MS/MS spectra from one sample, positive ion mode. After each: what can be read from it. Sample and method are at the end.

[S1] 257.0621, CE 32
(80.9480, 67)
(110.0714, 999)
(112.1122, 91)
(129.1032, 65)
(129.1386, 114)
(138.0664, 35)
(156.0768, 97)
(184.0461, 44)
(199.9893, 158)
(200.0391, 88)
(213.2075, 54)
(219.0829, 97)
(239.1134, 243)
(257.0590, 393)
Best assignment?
No confident match or formula. Elutes at 0.6 min.

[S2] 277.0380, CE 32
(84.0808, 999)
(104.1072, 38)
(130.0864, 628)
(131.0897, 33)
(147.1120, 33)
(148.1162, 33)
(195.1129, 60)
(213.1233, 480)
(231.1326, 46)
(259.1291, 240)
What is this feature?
Unknown. Elutes at 0.6 min.

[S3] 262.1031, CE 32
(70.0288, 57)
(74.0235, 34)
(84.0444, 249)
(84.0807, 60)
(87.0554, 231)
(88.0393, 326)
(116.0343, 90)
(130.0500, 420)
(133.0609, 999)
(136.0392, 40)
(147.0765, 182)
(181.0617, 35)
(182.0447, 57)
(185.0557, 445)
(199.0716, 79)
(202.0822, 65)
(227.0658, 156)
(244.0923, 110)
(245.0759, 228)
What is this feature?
[M+H]+ of C9H15N3O6; a weak lead is NC(=O)CCC(NC(=O)CC(N)C(=O)O)C(=O)O or something close to it. (p = 0.51). Elutes at 0.7 min.
Possible structures for C9H15N3O6 [M+H]+ (probability): NC(=O)CCC(NC(=O)CC(N)C(=O)O)C(=O)O, p=0.27; aspartylglutamine, NC(=O)CCC(NC(=O)C(N)CC(=O)O)C(=O)O, p=0.12; gamma-Glutamylasparagine, NC(=O)CC(NC(=O)CCC(N)C(=O)O)C(=O)O, p=0.06; not listed, p=0.55
Peak formulas, by exact mass: 70.0288 C3H4NO+; 84.0444 C4H6NO+; 84.0807 C5H10N+; 87.0554 C3H7N2O+; 88.0393 C3H6NO2+; 116.0343 C4H6NO3+; 130.0500 C5H8NO3+; 133.0609 C4H9N2O3+; 147.0765 C5H11N2O3+; 182.0447 C8H8NO4+ (CH8N2O2 lost); 185.0557 C7H9N2O4+ (C2H7NO2 lost); 199.0716 C8H11N2O4+ (CH5NO2 lost); 202.0822 C7H12N3O4+ (C2H4O2 lost); 227.0658 C9H11N2O5+ (H2O + NH3 lost); 244.0923 C9H14N3O5+ (H2O lost)

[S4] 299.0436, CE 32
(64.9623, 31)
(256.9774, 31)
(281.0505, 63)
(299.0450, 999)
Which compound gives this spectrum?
Ion formula C8H17KN2NaO4S+; adduct and structure open. Another ion of the same compound would help confirm this. Elutes at 0.6 min.

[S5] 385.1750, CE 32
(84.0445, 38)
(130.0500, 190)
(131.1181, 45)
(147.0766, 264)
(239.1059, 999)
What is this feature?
By mass alone: 147.0766 C5H11N2O3+, 130.0500 C5H8NO3+. Ranked ion formulas (unconfirmed): C15H26N6O4P+ 0.27. Elutes at 0.6 min.

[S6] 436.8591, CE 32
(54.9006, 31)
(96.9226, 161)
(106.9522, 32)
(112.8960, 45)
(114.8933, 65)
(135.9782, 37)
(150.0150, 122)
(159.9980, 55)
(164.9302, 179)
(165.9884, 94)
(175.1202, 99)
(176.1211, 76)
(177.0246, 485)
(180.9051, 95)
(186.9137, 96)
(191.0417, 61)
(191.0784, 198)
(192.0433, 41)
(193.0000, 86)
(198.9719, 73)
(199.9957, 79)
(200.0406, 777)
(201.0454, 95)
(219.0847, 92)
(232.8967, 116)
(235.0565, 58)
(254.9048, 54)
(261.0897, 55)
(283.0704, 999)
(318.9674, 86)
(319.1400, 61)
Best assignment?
Reads as inorganic or metal-containing ion. A better scan would help confirm this. (p = 0.78) The spectrum may be mixed. Elutes at 0.6 min.

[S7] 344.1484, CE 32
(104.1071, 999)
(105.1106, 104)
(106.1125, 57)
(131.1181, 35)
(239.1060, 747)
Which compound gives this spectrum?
By mass alone: 104.1071 C5H14NO+. Often a marker: 104.1071 (choline); isomers are possible. Ranked ion formulas (unconfirmed): C19H22NO5+ 0.21. The spectrum may be mixed. Elutes at 0.6 min.

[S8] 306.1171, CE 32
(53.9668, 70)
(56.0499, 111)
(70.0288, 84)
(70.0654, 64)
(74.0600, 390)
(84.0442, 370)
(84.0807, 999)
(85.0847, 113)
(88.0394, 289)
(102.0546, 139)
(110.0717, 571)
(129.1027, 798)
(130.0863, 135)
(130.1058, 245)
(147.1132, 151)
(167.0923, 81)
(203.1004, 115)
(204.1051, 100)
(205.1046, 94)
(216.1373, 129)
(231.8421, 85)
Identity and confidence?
Likely formula C11H17N5O4 ([M+Na]+, ion C11H17N5NaO4+). A better scan would help confirm this. (p = 0.89). Elutes at 0.6 min.
Peak formulas, by exact mass: 56.0499 C3H6N+; 70.0288 C3H4NO+; 70.0654 C4H8N+; 74.0600 C3H8NO+; 84.0442 C4H6NO+; 84.0807 C5H10N+; 88.0394 C3H6NO2+; 102.0546 C4H8NO2+; 110.0717 C5H8N3+; 129.1027 C6H13N2O+; 130.0863 C6H12NO2+; 147.1132 C6H15N2O2+; 167.0923 C7H11N4O+

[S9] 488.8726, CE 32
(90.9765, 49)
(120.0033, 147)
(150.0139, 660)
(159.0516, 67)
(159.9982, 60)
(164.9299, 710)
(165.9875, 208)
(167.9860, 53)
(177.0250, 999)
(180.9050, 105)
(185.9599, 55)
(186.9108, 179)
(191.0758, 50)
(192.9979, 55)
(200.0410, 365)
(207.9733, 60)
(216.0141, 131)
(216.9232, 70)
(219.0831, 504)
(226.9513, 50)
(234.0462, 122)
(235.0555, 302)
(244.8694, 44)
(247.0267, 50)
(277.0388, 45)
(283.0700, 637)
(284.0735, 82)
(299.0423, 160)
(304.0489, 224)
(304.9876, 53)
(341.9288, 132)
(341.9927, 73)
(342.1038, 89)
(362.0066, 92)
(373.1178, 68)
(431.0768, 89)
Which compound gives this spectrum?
Reads as inorganic or metal-containing ion. A better scan would help confirm this. (p = 0.78). Elutes at 0.6 min.

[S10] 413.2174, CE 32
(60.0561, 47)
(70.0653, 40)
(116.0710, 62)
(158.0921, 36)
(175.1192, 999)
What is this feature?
By mass alone: 116.0710 C5H10NO2+. Ranked ion formulas (unconfirmed): C22H29N4O4+ 0.08. Elutes at 0.6 min.

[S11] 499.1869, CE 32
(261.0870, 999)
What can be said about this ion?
Tentative composition C16H36N4NaO8S2+. (p = 0.89). Elutes at 0.6 min.

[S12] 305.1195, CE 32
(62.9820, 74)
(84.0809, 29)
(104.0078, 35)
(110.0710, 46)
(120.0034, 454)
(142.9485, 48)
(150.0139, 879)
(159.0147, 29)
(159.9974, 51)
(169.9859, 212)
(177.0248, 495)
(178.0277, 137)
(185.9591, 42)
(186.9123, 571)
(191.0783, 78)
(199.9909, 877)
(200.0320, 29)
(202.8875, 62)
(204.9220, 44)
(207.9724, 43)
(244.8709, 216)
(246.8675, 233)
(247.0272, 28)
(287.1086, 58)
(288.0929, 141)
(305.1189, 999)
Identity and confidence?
Losses from the precursor: NH3 to 288.0929. By mass alone: 110.0710 C5H8N3+. Elutes at 0.6 min.

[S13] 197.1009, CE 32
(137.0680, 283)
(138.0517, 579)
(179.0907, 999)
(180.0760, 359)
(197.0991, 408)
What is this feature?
Likely Arginine, NC(N)=NCCCC(N)C(=O)O (C6H14N4O2, [M+Na]+). Class: Carboxylic acids and derivatives. (p = 0.78). Elutes at 0.6 min.
Possible structures for C6H14N4O2 [M+Na]+ (probability): Arginine, NC(N)=NCCCC(N)C(=O)O, p=0.78; not listed, p=0.22
Peak formulas, by exact mass: 137.0680 C5H10N2NaO+ (CH4N2O lost); 179.0907 C6H12N4NaO+ (H2O lost); 197.0991 precursor

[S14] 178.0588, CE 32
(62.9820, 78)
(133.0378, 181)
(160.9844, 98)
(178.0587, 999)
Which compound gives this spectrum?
Likely histidine, NC(Cc1c[nH]cn1)C(=O)O (C6H9N3O2, [M+Na]+). Class: Carboxylic acids and derivatives. (p = 0.79). Elutes at 0.6 min.
Possible structures for C6H9N3O2 [M+Na]+ (probability): histidine, NC(Cc1c[nH]cn1)C(=O)O, p=0.79; NC(Cc1cn2n1C2)C(=O)O, p=0.03; 2-amino-3-(1H-pyrazol-5-yl)propanoic acid, NC(Cc1ccn[nH]1)C(=O)O, p=0.03; not listed, p=0.15
Peak formulas, by exact mass: 133.0378 C5H6N2NaO+ (CH3NO lost); 178.0587 precursor

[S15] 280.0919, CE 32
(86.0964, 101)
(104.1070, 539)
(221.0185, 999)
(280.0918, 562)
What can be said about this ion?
Likely Glycero-3-phosphocholine, C[N+](C)(C)CCOP(=O)([O-])OCC(O)CO (C8H20NO6P, [M+Na]+). Class: Glycerophospholipids. (p = 0.80). Elutes at 0.6 min.
Possible structures for C8H20NO6P [M+Na]+ (probability): Glycero-3-phosphocholine, C[N+](C)(C)CCOP(=O)([O-])OCC(O)CO, p=0.80; not listed, p=0.20
Peak formulas, by exact mass: 86.0964 C5H12N+; 104.1070 C5H14NO+ choline; 221.0185 C5H11NaO6P+ (*CCOP(=O)([O-])OCC(O)CO); 280.0918 precursor

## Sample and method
Organism or sample type: Homo sapiens
Mass spectrometer: Thermo Q Exactive HF-X Orbitrap
Run details: material: seminal plasma; birth outcome: Not-live birth; clinical group: normal semen quality; seminal quality: NSQ
Title: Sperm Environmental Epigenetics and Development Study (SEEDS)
